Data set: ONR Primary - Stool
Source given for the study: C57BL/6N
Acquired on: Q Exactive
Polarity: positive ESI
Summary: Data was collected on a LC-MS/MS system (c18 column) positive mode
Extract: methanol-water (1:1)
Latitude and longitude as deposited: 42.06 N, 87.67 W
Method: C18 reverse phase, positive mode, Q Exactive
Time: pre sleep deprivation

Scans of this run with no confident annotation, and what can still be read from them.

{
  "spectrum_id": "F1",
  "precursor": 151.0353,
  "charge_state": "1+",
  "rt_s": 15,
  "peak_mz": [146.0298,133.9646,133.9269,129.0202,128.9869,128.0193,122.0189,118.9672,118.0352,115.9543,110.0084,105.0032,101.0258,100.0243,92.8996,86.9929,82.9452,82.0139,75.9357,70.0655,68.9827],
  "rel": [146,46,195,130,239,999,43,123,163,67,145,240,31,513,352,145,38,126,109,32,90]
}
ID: Probably not a sample metabolite as such: magnesium adduct ion, MgC5H7N2O2+. A better scan would help confirm this.

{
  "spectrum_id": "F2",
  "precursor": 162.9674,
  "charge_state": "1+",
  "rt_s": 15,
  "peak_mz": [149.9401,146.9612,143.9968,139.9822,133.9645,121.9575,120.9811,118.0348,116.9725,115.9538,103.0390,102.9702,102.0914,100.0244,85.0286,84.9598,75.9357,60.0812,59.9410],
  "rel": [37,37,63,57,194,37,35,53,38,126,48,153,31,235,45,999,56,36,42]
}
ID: Likely inorganic or metal-containing ion.

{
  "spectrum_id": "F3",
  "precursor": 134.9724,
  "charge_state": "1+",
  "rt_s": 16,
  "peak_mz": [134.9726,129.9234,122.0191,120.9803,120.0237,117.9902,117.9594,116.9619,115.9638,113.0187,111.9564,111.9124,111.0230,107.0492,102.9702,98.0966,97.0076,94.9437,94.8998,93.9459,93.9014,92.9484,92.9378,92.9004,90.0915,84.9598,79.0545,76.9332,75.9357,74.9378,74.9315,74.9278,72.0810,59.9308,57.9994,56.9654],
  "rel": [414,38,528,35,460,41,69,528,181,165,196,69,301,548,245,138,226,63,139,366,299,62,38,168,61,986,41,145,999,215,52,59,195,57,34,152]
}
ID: Likely inorganic or metal-containing ion.

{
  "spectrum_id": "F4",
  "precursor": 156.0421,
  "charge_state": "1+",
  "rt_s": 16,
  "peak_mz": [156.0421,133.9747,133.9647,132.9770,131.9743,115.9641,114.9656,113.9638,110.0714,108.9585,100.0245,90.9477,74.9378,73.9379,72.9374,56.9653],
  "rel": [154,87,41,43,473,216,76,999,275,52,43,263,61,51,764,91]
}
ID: Likely inorganic or metal-containing ion. A better scan would help confirm this.

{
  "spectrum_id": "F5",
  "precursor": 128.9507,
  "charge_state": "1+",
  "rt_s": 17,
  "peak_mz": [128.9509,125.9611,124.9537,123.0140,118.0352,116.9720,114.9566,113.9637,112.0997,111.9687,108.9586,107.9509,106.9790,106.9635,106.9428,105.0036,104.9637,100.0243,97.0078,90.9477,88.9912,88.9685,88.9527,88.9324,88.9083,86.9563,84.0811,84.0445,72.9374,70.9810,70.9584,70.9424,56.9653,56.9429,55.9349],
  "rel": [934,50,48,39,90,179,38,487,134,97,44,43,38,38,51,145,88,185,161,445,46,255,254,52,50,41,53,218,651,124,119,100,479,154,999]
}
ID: Likely inorganic or metal-containing ion.

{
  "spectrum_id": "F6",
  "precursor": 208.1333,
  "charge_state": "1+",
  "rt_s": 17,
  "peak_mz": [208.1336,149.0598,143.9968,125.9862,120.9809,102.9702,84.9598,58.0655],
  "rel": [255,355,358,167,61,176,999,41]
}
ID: Tentative composition C12H18NO2+. Much of the strong signal is not assigned to this ion.

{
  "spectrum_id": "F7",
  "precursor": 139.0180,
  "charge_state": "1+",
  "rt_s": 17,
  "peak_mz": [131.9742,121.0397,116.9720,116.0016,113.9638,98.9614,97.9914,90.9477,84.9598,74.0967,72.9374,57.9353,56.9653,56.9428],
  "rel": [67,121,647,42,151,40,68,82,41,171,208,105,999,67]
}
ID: Likely inorganic or metal-containing ion.

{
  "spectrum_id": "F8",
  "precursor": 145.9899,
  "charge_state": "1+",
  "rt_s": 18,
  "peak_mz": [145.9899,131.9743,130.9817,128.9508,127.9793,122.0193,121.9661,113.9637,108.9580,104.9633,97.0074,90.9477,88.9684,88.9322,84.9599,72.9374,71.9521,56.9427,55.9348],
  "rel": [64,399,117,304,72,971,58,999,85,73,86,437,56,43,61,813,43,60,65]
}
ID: Likely inorganic or metal-containing ion.

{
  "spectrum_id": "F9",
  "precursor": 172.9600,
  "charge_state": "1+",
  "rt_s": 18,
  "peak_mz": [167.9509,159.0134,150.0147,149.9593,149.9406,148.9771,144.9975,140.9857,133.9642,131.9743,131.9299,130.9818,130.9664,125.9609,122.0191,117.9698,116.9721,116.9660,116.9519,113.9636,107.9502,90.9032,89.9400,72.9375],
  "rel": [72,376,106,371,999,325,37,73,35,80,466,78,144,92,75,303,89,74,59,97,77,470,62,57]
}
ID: Likely inorganic or metal-containing ion.

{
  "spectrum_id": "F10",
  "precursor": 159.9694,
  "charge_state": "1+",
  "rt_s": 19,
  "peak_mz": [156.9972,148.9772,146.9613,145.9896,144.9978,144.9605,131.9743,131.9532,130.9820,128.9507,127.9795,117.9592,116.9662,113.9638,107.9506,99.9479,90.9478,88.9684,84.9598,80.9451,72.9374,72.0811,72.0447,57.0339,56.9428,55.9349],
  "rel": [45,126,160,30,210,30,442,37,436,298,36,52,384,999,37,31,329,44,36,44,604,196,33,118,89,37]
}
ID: Likely inorganic or metal-containing ion.

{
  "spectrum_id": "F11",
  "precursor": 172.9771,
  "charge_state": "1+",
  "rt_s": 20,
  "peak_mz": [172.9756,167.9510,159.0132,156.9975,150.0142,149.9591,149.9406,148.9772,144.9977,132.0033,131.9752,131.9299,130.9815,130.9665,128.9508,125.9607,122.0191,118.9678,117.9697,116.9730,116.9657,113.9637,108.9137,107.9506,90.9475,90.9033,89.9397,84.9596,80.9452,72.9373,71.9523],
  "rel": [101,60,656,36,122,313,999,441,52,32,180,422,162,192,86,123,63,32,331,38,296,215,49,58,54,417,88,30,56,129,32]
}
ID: Likely inorganic or metal-containing ion.

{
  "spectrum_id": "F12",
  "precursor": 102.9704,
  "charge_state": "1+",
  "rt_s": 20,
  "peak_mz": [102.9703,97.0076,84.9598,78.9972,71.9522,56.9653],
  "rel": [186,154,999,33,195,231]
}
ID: Likely inorganic or metal-containing ion.

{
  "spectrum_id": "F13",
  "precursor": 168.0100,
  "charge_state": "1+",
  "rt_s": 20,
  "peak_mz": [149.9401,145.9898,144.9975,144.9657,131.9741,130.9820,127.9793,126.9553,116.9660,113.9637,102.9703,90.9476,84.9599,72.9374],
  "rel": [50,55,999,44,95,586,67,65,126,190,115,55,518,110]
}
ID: Likely inorganic or metal-containing ion.

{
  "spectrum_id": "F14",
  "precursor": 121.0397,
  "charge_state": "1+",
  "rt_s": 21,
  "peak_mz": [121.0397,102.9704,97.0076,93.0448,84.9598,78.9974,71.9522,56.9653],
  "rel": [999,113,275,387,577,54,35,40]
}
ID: Ion formula C6H5N2O+; adduct and structure open.

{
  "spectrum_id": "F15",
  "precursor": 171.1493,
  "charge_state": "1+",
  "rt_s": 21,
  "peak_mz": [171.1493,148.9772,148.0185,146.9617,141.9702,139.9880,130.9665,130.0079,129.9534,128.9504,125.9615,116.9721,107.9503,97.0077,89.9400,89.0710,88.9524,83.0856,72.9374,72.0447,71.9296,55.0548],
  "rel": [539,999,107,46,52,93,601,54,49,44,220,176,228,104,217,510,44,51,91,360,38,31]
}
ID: Tentative composition C9H19N2O+. Much of the strong signal is not assigned to this ion.

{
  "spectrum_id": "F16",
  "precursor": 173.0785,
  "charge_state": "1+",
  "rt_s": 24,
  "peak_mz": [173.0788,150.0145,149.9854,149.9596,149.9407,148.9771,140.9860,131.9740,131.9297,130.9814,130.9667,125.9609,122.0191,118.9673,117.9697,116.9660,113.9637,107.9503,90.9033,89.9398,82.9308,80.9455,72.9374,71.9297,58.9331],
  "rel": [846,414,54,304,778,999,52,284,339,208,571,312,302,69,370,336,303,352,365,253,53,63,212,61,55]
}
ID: Tentative composition C6H14NaO4+. The call may need more than this one scan. Much of the strong signal is not assigned to this ion.
